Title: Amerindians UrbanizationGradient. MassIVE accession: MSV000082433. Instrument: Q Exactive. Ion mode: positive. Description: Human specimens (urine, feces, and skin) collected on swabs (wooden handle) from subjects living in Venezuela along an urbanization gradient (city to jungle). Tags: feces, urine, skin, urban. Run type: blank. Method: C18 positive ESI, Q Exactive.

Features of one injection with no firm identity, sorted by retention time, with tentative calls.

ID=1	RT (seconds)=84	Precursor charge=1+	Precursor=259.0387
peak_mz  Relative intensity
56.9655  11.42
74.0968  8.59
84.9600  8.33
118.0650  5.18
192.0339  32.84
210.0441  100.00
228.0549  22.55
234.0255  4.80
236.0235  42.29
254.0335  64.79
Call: Likely metal adduct ion.

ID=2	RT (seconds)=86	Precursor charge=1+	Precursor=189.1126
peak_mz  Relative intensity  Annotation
55.0548  15.56  C4H7+
72.0813  8.81
83.0858  17.81  C6H11+
97.1014  45.53  C7H13+ (C2H4O4 lost)
100.0757  14.32
107.0857  12.68  C8H11+ (CH6O4 lost)
125.0964  44.38  C8H13O+ (CH2O2 + H2O lost)
129.0548  25.88  C6H9O3+ (C3H8O lost)
130.0653  100.00
189.1139  13.27  precursor
Call: Likely formula C9H16O4 ([M+H]+, ion C9H17O4+).
Candidates for C9H16O4 [M+H]+, with the chance of each: Azelaic acid, O=C(O)CCCCCCCC(=O)O: 0.30; not listed: 0.70

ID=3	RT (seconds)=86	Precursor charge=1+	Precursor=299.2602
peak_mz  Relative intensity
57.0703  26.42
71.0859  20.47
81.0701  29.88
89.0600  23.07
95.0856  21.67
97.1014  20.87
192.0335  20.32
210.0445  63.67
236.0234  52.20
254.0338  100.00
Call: Likely formula C18H34O3 ([M+H]+, ion C18H35O3+). Much of the strong signal is not assigned to this ion.

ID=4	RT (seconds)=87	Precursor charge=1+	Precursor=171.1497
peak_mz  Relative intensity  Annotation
55.0548  57.52  C4H7+
72.0448  44.90  C3H6NO+ (C6H13N lost)
83.0858  44.34  C6H11+ (C3H8N2O lost)
89.0711  71.29  C3H9N2O+ (C6H10 lost)
95.0129  56.49
97.1014  47.85  C7H13+ (C2H6N2O lost)
100.0758  47.34  C5H10NO+ (C4H9N lost)
105.0337  67.33
148.9773  70.36
171.1495  100.00  precursor
Call: Likely formula C9H18N2O ([M+H]+, ion C9H19N2O+). This scan alone may not settle the call.
Candidates for C9H18N2O [M+H]+, with the chance of each: 3-Cyclohexyl-1,1-dimethylurea, CN(C)C(=O)NC1CCCCC1: 0.19; not listed: 0.81

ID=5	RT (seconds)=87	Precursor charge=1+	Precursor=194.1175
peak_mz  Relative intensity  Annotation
58.0657  13.64  C3H8N+
91.0544  20.21  C7H7+
105.0337  34.69  C7H5O+ (C4H11NO lost)
119.0494  14.78  C8H7O+ (C3H9NO lost)
133.0650  19.06  C9H9O+ (C2H7NO lost)
135.0442  49.07  C8H7O2+ (C3H9N lost)
145.0286  18.27
153.0549  30.86
177.0549  35.47
194.1178  100.00  precursor
Call: Ion formula probably C11H16NO2+.

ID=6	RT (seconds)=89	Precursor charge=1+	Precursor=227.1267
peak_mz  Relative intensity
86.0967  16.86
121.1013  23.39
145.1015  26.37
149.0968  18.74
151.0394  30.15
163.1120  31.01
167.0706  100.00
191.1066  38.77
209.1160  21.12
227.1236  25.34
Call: Losses from the precursor: H2O to 209.1160, 2 H2O to 191.1066. Fragments with one fitting formula: 163.1120 C11H15O+, 149.0968 C10H13O+, 121.1013 C9H13+, 86.0967 C5H12N+. Often a marker: 86.0967 (leucine or isoleucine immonium); isomers are possible. No confident formula. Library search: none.

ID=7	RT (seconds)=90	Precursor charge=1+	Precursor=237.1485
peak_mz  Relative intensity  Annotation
56.9654  23.18
91.0543  23.24  C7H7+
95.0856  22.24  C7H11+
135.0805  23.43  C9H11O+
150.0078  100.00
168.0182  46.44
173.0242  39.18
177.1276  37.28  C12H17O+ (C2H4O2 lost)
219.1383  31.10  C14H19O2+ (H2O lost)
237.1476  49.27  precursor
Call: Composition C14H21O3+; not identified further. This scan alone may not settle the call.

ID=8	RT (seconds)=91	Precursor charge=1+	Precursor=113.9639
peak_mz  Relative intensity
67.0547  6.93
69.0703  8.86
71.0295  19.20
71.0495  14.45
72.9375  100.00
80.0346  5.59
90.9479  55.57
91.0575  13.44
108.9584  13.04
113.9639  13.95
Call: Likely iron adduct ion: FeC2H4NO+.

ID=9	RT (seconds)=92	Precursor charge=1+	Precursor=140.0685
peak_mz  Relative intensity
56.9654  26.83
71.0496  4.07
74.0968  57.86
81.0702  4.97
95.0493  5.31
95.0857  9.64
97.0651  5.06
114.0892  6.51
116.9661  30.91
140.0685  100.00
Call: Ion formula probably C5H11NNaO2+. This spectrum alone may not be enough to confirm it.

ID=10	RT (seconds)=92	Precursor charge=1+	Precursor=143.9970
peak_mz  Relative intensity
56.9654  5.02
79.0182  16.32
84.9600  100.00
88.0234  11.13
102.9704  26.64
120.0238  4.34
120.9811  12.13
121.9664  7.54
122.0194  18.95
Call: Likely inorganic or metal-containing ion. This scan alone may not settle the call.

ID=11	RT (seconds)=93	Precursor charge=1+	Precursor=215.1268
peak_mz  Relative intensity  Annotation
81.0701  27.47  C6H9+
95.0856  27.12  C7H11+
105.0338  19.13  C7H5O+
109.1015  22.86  C8H13+
133.1013  50.15  C10H13+ (CH6O4 lost)
150.0076  100.00
151.1119  54.30  C10H15O+ (CH2O2 + H2O lost)
157.0268  24.76
168.0182  49.12
215.1272  56.79  precursor
Call: Likely formula C11H18O4 ([M+H]+, ion C11H19O4+). This scan alone may not settle the call.

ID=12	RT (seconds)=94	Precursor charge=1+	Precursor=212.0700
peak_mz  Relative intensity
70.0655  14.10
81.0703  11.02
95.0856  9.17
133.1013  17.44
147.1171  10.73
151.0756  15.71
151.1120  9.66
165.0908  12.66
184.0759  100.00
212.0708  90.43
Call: Losses from the precursor: CO to 184.0759. Fragments with one fitting formula: 133.1013 C10H13+, 81.0703 C6H9+, 70.0655 C4H8N+. Ranked ion formulas (unconfirmed): C13H10NO2+ (score 0.34, explains 37%). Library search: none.

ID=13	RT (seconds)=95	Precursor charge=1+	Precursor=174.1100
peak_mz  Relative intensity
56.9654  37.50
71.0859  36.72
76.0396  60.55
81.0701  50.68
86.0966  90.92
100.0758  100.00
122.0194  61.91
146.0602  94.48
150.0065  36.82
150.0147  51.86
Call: Fragments with one fitting formula: 100.0758 C5H10NO+. No confident formula. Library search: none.

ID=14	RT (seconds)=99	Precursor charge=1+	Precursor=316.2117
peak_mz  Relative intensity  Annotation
81.0702  10.57  C6H9+
95.0855  5.16  C7H11+
102.0914  100.00  C5H12NO+
105.0336  13.67  C7H5O+
123.1171  23.96  C9H15+
208.0063  16.11
209.9848  8.30
216.1225  3.64
231.0222  16.27
316.2124  41.89  precursor
Call: Tentatively COC(=O)CCC(=O)OCCN1C(C)(C)CC(O)CC1(C)C or a related isomer (C16H29NO5, [M+H]+). This scan alone may not settle the call.
Candidates for C16H29NO5 [M+H]+, with the chance of each: COC(=O)CCC(=O)OCCN1C(C)(C)CC(O)CC1(C)C: 0.36; C=C(CC(=O)OC)OOCCN1C(C)(C)CC(O)CC1(C)C: 0.04; not listed: 0.60

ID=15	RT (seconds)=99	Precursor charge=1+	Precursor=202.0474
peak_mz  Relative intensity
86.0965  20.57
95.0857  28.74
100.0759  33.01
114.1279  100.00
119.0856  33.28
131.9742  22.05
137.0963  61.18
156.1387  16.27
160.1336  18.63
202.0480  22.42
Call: Ion formula probably C9H9NNaO3+. Another ion of the same compound would help confirm this. Much of the strong signal is not assigned to this ion.

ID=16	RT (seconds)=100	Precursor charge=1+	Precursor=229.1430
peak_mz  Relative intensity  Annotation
81.0702  27.22  C6H9+
123.1169  22.71  C9H15+
125.1075  24.67
126.0915  37.89
147.1171  100.00  C11H15+ (CH6O4 lost)
157.1017  21.28  C12H13+ (H8O4 lost)
165.1277  49.00  C11H17O+ (CH2O2 + H2O lost)
175.1120  24.17  C12H15O+ (3 H2O lost)
185.1288  63.57
229.1424  67.87  precursor
Call: A weak lead: FA 12:2;O2, C12H20O4, [M+H]+.

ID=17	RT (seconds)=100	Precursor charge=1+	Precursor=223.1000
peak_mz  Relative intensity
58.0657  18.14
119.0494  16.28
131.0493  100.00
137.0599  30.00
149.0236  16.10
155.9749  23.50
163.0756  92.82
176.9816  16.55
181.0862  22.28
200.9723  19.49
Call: Fragments with one fitting formula: 58.0657 C3H8N+. No confident formula. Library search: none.

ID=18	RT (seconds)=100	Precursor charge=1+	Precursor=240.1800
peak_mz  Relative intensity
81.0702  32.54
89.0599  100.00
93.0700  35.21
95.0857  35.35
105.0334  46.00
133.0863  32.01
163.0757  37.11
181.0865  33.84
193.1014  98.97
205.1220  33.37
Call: Ion formula probably C10H26NO5+. This scan alone may not settle the call.

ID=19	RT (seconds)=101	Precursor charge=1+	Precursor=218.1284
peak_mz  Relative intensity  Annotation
56.0501  100.00  C3H6N+
97.0762  17.79  C5H9N2+
99.0915  5.55  C5H11N2+
125.0706  5.96  C6H9N2O+ (C6H7N lost)
159.0922  7.95  C10H11N2+ (C2H5NO lost)
172.9530  15.54
187.0859  5.74  C11H11N2O+ (CH5N lost)
190.9645  4.34
194.9440  9.94
218.1302  12.32  precursor
Call: Likely Noramidopyrine, CNc1c(C)n(C)n(-c2ccccc2)c1=O (C12H15N3O, [M+H]+). Likely class: Azoles.
Candidates for C12H15N3O [M+H]+, with the chance of each: Noramidopyrine, CNc1c(C)n(C)n(-c2ccccc2)c1=O: 0.89; not listed: 0.11

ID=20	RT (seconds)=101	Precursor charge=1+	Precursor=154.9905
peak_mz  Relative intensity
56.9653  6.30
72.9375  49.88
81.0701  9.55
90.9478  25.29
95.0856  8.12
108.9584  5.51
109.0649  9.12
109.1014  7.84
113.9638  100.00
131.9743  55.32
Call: Likely inorganic or metal-containing ion.

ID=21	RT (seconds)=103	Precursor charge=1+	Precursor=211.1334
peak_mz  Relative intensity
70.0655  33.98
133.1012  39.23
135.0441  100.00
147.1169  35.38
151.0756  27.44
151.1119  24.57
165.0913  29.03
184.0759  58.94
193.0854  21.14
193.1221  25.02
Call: Losses from the precursor: H2O to 193.1221, C2H6O to 165.0913, C2H4O2 to 151.1119, CH2O2 + H2O to 147.1169. Fragments with one fitting formula: 151.1119 C10H15O+, 147.1169 C11H15+, 133.1012 C10H13+. No confident formula. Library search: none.

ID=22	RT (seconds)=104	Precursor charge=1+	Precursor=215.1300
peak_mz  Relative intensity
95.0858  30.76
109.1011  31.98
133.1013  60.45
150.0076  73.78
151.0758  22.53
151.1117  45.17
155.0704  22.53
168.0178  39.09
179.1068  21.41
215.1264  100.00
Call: Fragments with one fitting formula: 109.1011 C8H13+, 95.0858 C7H11+. No confident formula. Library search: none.

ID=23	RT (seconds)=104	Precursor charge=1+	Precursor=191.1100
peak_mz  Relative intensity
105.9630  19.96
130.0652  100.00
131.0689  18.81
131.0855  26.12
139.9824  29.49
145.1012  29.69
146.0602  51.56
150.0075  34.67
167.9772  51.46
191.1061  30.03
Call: Ion formula probably C9H19O2S+. This scan alone may not settle the call. Much of the strong signal is not assigned to this ion.

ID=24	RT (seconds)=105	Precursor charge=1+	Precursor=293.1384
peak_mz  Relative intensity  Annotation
81.0698  6.58  C6H9+
105.0336  10.19  C7H5O+
197.0810  100.00  C10H13O4+ (C6H8O lost)
208.0055  9.42
210.0444  27.15
231.0216  8.35
232.9281  11.55
236.0228  8.89
254.0336  21.09
293.1364  41.41  precursor
Call: Ion formula probably C16H21O5+. Another ion of the same compound would help confirm this.

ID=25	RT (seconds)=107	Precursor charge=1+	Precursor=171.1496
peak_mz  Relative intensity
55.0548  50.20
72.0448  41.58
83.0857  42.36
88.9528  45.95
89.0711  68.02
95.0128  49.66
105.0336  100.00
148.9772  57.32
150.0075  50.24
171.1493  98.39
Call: Ion formula probably C9H19N2O+. This scan alone may not settle the call.

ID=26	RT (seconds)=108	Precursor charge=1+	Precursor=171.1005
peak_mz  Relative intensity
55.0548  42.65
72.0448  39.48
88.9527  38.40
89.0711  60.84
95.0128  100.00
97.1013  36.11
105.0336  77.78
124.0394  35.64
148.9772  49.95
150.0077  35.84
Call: Losses from the precursor: C2H2O3 to 97.1013. Fragments with one fitting formula: 97.1013 C7H13+, 55.0548 C4H7+. No confident formula. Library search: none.

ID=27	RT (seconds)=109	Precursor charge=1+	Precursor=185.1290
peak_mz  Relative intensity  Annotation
83.0857  4.34  C6H11+
84.9599  19.01
98.0601  5.95  C5H8NO+ (C4H9NO lost)
100.0757  6.67  C5H10NO+ (C4H7NO lost)
102.9703  4.77
125.1074  24.79  C7H13N2+ (C2H4O2 lost)
126.0914  100.00  C7H12NO+ (C2H5NO lost)
143.1181  13.12  C7H15N2O+ (C2H2O lost)
143.9968  4.66
185.1287  20.07  precursor
Call: Likely formula C9H16N2O2 ([M+H]+, ion C9H17N2O2+).
Candidates for C9H16N2O2 [M+H]+, with the chance of each: N-[3-(2-oxopyrrolidin-1-yl)propyl]acetamide, CC(=O)NCCCN1CCCC1=O: 0.51; not listed: 0.49

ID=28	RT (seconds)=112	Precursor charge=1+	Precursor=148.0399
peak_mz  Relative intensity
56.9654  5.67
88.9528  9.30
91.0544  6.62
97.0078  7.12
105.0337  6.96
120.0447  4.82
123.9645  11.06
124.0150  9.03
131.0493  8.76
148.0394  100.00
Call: Ion formula probably C8H6NO2+. This spectrum alone may not be enough to confirm it.

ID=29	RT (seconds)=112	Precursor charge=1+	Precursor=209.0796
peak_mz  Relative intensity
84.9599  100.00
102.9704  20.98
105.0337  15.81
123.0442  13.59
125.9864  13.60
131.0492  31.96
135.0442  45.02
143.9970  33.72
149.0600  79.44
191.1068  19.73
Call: Ion formula probably C9H14NaO4+. Another ion of the same compound would help confirm this. Much of the strong signal is not assigned to this ion.

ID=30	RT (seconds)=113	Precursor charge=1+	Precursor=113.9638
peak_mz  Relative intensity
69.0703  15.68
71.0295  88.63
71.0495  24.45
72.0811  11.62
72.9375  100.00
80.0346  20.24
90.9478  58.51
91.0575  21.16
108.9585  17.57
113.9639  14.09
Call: Likely iron adduct ion: FeC2H4NO+.
